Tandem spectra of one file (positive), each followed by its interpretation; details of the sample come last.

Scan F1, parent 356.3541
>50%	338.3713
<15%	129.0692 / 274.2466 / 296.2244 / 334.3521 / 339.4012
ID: Ion formula C22H46NO2+; adduct and structure open. Much of the strong signal is not assigned to this ion. tR 16.6 min.

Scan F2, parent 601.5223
>50%	95.0861 [C7H11+] / 313.2755 [C19H37O3+] / 601.5224 [C39H69O4+ precursor]
15-50%	93.0704 [C7H9+] / 97.1018 [C7H13+] / 107.0861 [C8H11+] / 109.1019 [C8H13+] / 121.1018 [C9H13+] / 123.1175 [C9H15+] / 135.1176 [C10H15+] / 205.1964 [C15H25+] / 341.3067 [C21H41O3+]
<15%	91.0547 [C7H7+] / 97.0651 [C6H9O+] / 149.1333 [C11H17+] / 159.1179 [C12H15+] / 239.2392 [C16H31O+] / 271.2440 [C20H31+]
ID: Tentative composition C39H69O4+. tR 16.6 min.

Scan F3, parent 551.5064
>50%	239.1662 [C14H23O3+]
15-50%	123.0421 / 137.0637
<15%	125.0565 / 139.1557 / 151.1190 / 165.1534 / 211.2700 / 240.1485 / 257.2744 / 267.3252 / 295.3455 / 297.2822 / 313.3215 / 419.4017 / 495.2664 / 533.5280 / 534.4396
ID: Tentative composition C35H67O4+. tR 16.6 min.

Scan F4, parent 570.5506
>50%	570.5513 [C35H72NO4+ precursor]
15-50%	95.0861 [C7H11+] / 109.1019 [C8H13+] / 225.2230 [C15H29O+] / 272.2986
<15%	93.0705 [C7H9+] / 96.0928 / 97.1022 [C7H13+] / 107.0859 [C8H11+] / 111.1178 [C8H15+] / 121.1021 [C9H13+] / 123.1175 [C9H15+] / 125.1331 [C9H17+] / 135.1176 [C10H15+] / 137.1339 [C10H17+] / 149.1337 [C11H17+] / 172.2089 / 254.2874
ID: Tentative composition C35H72NO4+. A better scan would help confirm this. tR 16.6 min.

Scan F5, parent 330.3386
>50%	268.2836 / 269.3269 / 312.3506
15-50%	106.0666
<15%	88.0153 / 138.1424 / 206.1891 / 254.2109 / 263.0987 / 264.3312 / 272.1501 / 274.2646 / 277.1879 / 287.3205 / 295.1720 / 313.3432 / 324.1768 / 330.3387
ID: Tentative composition C20H44NO2+. Much of the strong signal is not assigned to this ion. tR 16.7 min.

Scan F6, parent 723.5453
>50%	540.4785 [C34H63NNaO2+ loss of C5H14NO4P]
15-50%	664.4718 [C36H68NNaO6P+ loss of C3H9N]
<15%	133.0871 / 146.9827 [C2H5NaO4P+] / 500.4853 / 518.4966 / 723.5459 [C39H77N2NaO6P+ precursor]
ID: Tentatively the lipid SM 34:2;O2 (C39H77N2O6P, [M+Na]+). tR 16.7 min.

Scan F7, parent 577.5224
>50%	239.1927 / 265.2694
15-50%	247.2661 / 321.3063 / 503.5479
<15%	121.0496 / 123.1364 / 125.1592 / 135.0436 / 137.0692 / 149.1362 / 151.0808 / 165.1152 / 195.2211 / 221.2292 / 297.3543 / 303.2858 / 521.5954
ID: Tentative composition C37H69O4+. Much of the strong signal is not assigned to this ion. tR 16.7 min.

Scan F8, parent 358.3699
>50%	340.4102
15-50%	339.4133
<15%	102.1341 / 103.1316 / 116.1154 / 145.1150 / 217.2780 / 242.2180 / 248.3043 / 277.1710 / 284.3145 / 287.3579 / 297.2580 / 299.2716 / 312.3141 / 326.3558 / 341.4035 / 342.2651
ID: Tentative composition C22H48NO2+. Much of the strong signal is not assigned to this ion. tR 16.7 min.

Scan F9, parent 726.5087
>50%	146.9826 [C2H5NaO4P+] / 543.4412 [C33H60NaO4+ loss of C5H14NO4P]
15-50%	521.4591 [C33H61O4+] / 667.4342 [C35H65NaO8P+ loss of C3H9N]
<15%	95.0860 / 147.0044 / 184.0743 / 211.2063 / 219.2120 / 237.2232 / 413.2084 / 439.2240 / 476.3167 / 726.5085 [C38H74NNaO8P+ precursor]
ID: Ion C38H74NNaO8P+, likely [M+Na]+ of C38H74NO8P; structure open. tR 16.7 min.

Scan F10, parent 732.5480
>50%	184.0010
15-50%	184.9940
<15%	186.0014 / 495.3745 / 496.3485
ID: Formula candidates: C40H78NO8S+, score 0.14. tR 16.7 min.

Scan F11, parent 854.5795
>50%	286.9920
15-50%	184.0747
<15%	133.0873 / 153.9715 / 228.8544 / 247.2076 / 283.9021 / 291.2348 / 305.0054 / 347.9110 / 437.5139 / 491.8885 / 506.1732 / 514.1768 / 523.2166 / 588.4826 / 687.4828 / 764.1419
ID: Tentative composition C43H85NO13P+. A better scan would help confirm this. tR 16.8 min.

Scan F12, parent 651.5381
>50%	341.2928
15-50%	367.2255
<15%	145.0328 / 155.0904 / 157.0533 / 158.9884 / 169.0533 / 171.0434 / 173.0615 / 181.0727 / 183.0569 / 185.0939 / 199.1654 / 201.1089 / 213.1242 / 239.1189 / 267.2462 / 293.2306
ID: Tentative composition C43H71O4+. A better scan would help confirm this. Much of the strong signal is not assigned to this ion. tR 16.8 min.

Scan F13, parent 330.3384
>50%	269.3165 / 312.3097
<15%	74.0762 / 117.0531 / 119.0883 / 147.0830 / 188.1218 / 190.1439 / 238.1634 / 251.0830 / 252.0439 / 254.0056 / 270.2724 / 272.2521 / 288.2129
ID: Tentative composition C20H44NO2+. Much of the strong signal is not assigned to this ion. tR 16.8 min.

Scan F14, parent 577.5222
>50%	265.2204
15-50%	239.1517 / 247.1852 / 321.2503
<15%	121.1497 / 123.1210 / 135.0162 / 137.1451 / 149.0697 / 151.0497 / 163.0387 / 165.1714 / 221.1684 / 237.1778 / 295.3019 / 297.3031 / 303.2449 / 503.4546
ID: Ion formula C37H69O4+; adduct and structure open. A better scan would help confirm this. Much of the strong signal is not assigned to this ion. tR 16.8 min.

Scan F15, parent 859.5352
>50%	283.1905 [C14H28NaO4+]
15-50%	577.4767
<15%	264.9712 / 599.4656 / 603.3465 / 617.4817
ID: Ion C43H81NaO13P+, likely [M+Na]+ of C43H81O13P; structure open. A better scan would help confirm this. tR 16.9 min.

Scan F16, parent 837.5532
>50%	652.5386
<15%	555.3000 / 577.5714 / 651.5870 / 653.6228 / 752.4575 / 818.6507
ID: Tentative composition C46H79NO10P+. What was isolated is the M+1 isotope of that ion. tR 16.9 min.

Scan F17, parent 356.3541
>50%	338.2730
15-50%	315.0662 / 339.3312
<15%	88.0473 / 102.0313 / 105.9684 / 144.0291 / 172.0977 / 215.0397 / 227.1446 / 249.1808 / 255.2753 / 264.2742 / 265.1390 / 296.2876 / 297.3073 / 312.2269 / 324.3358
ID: Ion formula C22H46NO2+; adduct and structure open. Much of the strong signal is not assigned to this ion. tR 16.9 min.

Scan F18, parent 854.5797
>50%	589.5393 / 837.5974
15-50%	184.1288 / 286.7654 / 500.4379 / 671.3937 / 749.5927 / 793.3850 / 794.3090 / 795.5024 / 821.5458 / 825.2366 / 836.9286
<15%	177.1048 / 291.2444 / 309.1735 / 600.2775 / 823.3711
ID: Tentative composition C43H85NO13P+. tR 16.9 min.

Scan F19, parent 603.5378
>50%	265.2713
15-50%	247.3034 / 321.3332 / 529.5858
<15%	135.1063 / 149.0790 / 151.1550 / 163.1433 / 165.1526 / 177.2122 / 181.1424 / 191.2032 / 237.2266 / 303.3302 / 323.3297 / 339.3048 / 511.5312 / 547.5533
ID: Tentative composition C39H71O4+. Much of the strong signal is not assigned to this ion. tR 16.9 min.

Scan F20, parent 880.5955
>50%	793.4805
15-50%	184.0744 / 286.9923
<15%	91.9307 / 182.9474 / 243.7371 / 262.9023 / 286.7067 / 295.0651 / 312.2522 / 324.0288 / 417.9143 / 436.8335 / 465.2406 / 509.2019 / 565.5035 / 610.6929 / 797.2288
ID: Tentative composition C45H87NO13P+. A better scan would help confirm this. tR 17.0 min.

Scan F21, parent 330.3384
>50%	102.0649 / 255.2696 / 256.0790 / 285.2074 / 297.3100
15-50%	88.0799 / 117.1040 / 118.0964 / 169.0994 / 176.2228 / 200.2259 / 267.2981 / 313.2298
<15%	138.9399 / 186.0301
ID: Ion formula C20H44NO2+; adduct and structure open. Much of the strong signal is not assigned to this ion. tR 17.0 min.

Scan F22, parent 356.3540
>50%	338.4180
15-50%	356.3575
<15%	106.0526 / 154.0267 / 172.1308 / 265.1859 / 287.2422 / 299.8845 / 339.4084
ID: Tentative composition C22H46NO2+. Much of the strong signal is not assigned to this ion. tR 17.0 min.

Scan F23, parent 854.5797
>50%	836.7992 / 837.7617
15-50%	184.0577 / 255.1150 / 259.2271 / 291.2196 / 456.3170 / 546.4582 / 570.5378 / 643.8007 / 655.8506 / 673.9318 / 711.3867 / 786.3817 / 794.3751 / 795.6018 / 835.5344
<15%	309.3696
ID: Tentative composition C43H85NO13P+. A better scan would help confirm this. Much of the strong signal is not assigned to this ion. tR 17.1 min.

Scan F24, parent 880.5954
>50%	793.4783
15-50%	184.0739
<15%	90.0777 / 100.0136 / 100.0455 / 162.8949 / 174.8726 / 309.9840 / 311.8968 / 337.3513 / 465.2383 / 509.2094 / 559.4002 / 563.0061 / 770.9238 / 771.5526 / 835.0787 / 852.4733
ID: Tentative composition C45H87NO13P+. A better scan would help confirm this. tR 17.1 min.

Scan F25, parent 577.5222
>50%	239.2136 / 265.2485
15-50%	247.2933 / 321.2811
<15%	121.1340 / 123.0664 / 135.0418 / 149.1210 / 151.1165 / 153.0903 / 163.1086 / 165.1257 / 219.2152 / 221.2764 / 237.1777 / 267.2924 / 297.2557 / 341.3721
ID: Tentative composition C37H69O4+. Much of the strong signal is not assigned to this ion. tR 17.2 min.

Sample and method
Species: Homo sapiens
Instrument: LTQ Orbitrap Velos
Study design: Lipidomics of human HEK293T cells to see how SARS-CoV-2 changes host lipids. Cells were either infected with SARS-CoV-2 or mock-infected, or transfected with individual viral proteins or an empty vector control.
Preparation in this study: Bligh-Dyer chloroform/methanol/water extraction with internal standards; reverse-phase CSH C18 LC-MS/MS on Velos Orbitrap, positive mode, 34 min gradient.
Strain: HEK293T
Treatment: viral protein N plasmid
Time: 48 h
Material: cells
Project: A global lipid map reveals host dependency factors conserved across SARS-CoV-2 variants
